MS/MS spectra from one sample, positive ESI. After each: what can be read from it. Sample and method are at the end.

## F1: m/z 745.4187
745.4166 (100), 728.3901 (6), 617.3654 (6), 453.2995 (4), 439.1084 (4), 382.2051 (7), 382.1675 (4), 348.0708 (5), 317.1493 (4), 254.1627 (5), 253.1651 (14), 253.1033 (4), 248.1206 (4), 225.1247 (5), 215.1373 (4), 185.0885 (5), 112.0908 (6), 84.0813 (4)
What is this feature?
Losses from the precursor: NH3 to 728.3901. By mass alone: 84.0813 C5H10N+. Often a marker: 84.0813 (lysine or pipecolate immonium); isomers are possible. Candidate ion formulas, none certain: C39H61N4O8S+ (85% of fragment height). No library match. It comes off at 3.1 min.

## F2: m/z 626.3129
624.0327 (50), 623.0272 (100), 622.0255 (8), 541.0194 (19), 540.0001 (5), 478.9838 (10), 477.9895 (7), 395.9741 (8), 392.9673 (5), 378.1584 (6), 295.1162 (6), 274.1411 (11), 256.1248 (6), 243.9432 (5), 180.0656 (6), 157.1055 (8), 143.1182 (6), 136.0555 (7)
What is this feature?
By mass alone: 143.1182 C7H15N2O+. No confident formula. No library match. It comes off at 2.7 min.

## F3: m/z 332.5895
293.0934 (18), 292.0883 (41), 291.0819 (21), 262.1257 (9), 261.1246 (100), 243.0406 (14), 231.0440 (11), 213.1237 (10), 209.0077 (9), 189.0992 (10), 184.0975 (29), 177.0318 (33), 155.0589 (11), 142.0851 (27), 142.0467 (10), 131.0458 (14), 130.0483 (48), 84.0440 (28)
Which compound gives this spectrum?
By mass alone: 84.0440 C4H6NO+. Often a marker: 84.0440 (glutamate or glutamine fragment); isomers are possible. No confident formula. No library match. It comes off at 2.4 min.

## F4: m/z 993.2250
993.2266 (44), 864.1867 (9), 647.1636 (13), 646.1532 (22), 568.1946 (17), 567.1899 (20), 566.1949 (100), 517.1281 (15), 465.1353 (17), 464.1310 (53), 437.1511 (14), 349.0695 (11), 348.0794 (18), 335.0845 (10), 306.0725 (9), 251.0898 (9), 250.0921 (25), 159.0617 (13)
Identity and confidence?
Tentative composition C36H43N12O18P2+. This ion alone may not settle the call. Confidence 0.65. It comes off at 2.6 min.

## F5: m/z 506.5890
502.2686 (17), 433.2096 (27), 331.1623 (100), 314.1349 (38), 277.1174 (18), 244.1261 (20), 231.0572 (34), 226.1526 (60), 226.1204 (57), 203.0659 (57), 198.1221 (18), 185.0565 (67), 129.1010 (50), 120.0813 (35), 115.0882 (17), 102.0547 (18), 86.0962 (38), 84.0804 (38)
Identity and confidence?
By mass alone: 120.0813 C8H10N+, 102.0547 C4H8NO2+, 86.0962 C5H12N+, 84.0804 C5H10N+. Often a marker: 120.0813 (phenylalanine immonium), 86.0962 (leucine or isoleucine immonium), 84.0804 (lysine or pipecolate immonium); isomers are possible. No confident formula. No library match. It comes off at 3.3 min.

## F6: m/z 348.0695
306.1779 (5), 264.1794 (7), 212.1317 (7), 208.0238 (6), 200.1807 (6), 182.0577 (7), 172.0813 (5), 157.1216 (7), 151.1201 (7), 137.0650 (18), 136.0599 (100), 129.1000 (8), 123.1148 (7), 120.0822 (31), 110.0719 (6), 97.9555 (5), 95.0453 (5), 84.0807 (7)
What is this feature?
Ion C10H15N5O7P+, likely [M+H]+ of C10H14N5O7P; structure open. Confidence 0.81. It comes off at 3.0 min.
Ranked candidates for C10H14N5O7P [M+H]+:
- 2'-Adenylic acid, Nc1ncnc2c1ncn2C1OC(CO)C(O)C1OP(=O)(O)O, p=0.09
- 3'-AMP, Nc1ncnc2c1ncn2C1OC(CO)C(OP(=O)(O)O)C1O, p=0.06
- adenosine 5'-monophosphate, Nc1ncnc2c1ncn2C1OC(COP(=O)(O)O)C(O)C1O, p=0.05
- other, p=0.80
Peak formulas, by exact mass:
- 84.0807 = C5H10N+
- 136.0599 = C4H10NO4+
- 172.0813 = C5H10N5O2+

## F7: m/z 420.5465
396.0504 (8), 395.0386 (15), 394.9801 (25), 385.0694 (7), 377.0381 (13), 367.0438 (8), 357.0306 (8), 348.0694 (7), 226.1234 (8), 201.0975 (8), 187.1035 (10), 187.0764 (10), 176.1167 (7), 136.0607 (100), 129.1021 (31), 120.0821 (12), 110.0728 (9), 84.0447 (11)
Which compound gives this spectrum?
By mass alone: 129.1021 C6H13N2O+, 84.0447 C4H6NO+. No confident formula. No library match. It comes off at 3.0 min.

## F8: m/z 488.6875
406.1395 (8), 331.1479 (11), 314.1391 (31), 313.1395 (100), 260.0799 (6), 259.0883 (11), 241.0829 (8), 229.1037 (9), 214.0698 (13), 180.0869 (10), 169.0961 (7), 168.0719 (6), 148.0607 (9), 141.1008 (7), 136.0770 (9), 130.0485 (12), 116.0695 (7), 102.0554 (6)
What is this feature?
By mass alone: 130.0485 C5H8NO3+, 116.0695 C5H10NO2+, 102.0554 C4H8NO2+. No confident formula. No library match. It comes off at 2.7 min.

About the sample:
Organism: Mus musculus
Mass spectrometer: maXis
This injection: method: C18 reverse phase, ESI positive, maXis Impact HD; material: liver; background: antibiotic treated (ampicillin, vancomycin, neomycin, metronidazole); extract: methanol-water (7:3); health: healthy; treatment: gavage of phenylalanocholic, leucocholic and tyrosocholic acid mix
Project: Antibiotic Mice All Tissue
Tags: Antibiotics, Bile Acids, Mice tissue
